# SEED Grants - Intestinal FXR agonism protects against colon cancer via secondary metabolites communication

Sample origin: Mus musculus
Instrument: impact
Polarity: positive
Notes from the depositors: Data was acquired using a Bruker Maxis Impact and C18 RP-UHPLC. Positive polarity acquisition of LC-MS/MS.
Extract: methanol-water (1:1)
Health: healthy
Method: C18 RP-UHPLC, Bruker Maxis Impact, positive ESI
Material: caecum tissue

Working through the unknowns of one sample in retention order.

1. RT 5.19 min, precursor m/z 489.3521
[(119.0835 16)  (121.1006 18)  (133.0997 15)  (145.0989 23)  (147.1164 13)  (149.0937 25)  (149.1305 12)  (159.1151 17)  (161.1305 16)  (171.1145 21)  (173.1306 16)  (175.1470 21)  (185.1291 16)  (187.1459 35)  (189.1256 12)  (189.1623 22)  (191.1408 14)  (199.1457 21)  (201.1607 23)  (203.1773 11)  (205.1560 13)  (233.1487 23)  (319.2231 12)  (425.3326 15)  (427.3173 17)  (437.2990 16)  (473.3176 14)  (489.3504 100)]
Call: Ion formula probably C30H49O5+.
Peak assignments: 119.0835: C9H11+; 121.1006: C9H13+; 133.0997: C10H13+; 145.0989: C11H13+; 147.1164: C11H15+; 149.0937: C10H13O+; 149.1305: C11H17+; 159.1151: C12H15+; 161.1305: C12H17+; 171.1145: C13H15+; 173.1306: C13H17+; 175.1470: C13H19+; 187.1459: C14H19+; 189.1256: C13H17O+; 189.1623: C14H21+; 191.1408: C13H19O+; 199.1457: C15H19+; 201.1607: C15H21+; 203.1773: C15H23+; 205.1560: C14H21O+; 319.2231: C20H31O3+; 427.3173: C28H43O3+; 437.2990: C29H41O3+; 489.3504: precursor

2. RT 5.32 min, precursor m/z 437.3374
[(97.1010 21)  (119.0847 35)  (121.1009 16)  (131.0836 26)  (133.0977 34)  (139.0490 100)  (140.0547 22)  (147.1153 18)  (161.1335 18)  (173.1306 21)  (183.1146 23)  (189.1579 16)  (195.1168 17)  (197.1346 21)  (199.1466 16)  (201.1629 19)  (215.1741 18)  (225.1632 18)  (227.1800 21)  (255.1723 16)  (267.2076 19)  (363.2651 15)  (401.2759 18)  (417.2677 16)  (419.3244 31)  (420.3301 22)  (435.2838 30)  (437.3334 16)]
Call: Composition C30H45O2+; not identified further. Another ion of the same compound would help confirm this.
Peak assignments: 97.1010: C7H13+; 119.0847: C9H11+; 121.1009: C9H13+; 131.0836: C10H11+; 147.1153: C11H15+; 161.1335: C12H17+; 173.1306: C13H17+; 183.1146: C14H15+; 195.1168: C15H15+; 199.1466: C15H19+; 201.1629: C15H21+; 225.1632: C17H21+; 227.1800: C17H23+; 255.1723: C18H23O+; 267.2076: C20H27+; 363.2651: C26H35O+; 419.3244: C30H43O+

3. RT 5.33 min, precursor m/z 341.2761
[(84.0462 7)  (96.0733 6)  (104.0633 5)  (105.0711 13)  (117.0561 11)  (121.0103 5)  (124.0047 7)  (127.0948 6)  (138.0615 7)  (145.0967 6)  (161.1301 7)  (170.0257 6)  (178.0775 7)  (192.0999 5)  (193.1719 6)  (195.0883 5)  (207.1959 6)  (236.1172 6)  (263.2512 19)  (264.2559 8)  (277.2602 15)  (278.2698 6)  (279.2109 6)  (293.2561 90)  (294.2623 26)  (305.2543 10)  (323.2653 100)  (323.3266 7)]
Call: Ion formula probably C19H37N2O3+. This scan alone may not settle the call.
Peak assignments: 105.0711: C8H9+; 145.0967: C6H13N2O2+; 161.1301: C12H17+; 277.2602: C18H33N2+; 293.2561: C18H33N2O+; 305.2543: C19H33N2O+; 323.2653: C19H35N2O2+

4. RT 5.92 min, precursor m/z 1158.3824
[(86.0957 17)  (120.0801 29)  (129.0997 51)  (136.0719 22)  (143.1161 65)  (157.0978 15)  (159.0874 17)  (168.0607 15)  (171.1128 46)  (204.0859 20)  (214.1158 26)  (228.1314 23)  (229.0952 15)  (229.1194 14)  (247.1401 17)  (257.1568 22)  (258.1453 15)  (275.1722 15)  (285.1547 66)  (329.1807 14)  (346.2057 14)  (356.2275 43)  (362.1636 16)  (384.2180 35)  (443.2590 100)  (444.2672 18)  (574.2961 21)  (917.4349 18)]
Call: Fragments with one fitting formula: 86.0957 C5H12N+. Often a marker: 86.0957 (leucine or isoleucine immonium); isomers are possible. No confident formula. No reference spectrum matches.

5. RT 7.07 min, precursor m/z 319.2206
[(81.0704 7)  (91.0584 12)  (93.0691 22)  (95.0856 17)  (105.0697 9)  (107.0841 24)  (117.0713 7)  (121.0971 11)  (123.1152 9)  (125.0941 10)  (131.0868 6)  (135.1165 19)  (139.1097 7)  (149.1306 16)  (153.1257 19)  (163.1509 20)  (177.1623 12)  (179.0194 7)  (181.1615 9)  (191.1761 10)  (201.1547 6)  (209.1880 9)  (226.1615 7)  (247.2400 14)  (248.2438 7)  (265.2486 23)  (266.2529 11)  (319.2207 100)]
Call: A weak lead: FA 18:2;O, C18H32O3, [M+Na]+. Another ion of the same compound would help confirm this.
Peak assignments: 81.0704: C6H9+; 93.0691: C7H9+; 95.0856: C7H11+; 105.0697: C8H9+; 131.0868: C10H11+; 135.1165: C10H15+; 319.2207: precursor

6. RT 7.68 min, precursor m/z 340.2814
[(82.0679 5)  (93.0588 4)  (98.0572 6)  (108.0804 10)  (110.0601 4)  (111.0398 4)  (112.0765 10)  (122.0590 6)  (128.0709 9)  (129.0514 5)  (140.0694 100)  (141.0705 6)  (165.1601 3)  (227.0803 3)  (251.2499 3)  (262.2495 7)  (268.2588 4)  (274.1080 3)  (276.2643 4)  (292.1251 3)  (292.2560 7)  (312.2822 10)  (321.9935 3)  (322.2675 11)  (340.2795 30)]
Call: Ion formula probably C20H38NO3+.
Peak assignments: 108.0804: C7H10N+; 112.0765: C6H10NO+; 122.0590: C7H8NO+; 128.0709: C6H10NO2+; 140.0694: C7H10NO2+; 262.2495: C18H32N+; 276.2643: C19H34N+; 340.2795: precursor

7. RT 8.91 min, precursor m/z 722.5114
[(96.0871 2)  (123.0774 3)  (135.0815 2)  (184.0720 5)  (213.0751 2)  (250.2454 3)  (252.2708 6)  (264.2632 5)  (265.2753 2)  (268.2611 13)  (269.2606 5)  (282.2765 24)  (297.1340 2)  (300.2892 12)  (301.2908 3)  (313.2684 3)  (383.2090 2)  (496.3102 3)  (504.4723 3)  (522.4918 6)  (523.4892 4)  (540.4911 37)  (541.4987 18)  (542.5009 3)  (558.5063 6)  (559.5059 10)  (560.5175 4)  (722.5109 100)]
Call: A weak lead: HexCer 33:2;O3, C39H73NO9, [M+Na]+. Another ion of the same compound would help confirm this.
Peak assignments: 123.0774: C6H12NaO+; 135.0815: C9H11O+; 213.0751: C10H13O5+; 264.2632: C16H35NNa+; 268.2611: C17H34NO+; 282.2765: C18H36NO+; 297.1340: C15H21O6+; 300.2892: C18H38NO2+; 522.4918: C33H64NO3+; 523.4892: C37H63O+; 540.4911: C33H66NO4+; 558.5063: C33H68NO5+; 722.5109: precursor

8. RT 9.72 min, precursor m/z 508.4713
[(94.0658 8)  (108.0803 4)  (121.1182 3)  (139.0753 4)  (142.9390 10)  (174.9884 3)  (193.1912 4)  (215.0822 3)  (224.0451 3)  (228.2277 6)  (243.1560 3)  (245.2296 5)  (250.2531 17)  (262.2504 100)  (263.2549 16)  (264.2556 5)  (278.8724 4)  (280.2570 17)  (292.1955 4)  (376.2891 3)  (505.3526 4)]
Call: Ion formula probably C32H62NO3+. Another ion of the same compound would help confirm this.
Peak assignments: 94.0658: C6H8N+; 250.2531: C17H32N+; 262.2504: C18H32N+
